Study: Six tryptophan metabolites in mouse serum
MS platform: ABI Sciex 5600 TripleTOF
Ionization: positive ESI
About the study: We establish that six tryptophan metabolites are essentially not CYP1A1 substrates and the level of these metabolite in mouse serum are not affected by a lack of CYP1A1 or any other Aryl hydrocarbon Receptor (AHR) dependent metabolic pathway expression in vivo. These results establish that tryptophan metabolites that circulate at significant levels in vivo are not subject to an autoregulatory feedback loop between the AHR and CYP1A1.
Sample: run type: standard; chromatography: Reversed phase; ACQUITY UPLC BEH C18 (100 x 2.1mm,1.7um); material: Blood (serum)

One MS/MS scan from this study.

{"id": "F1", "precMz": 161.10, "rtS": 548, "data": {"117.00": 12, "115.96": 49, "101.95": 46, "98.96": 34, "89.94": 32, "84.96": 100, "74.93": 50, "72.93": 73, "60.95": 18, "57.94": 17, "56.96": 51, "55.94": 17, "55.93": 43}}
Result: Likely inorganic or metal-containing ion. A better scan would help confirm this. Estimated probability 0.77.
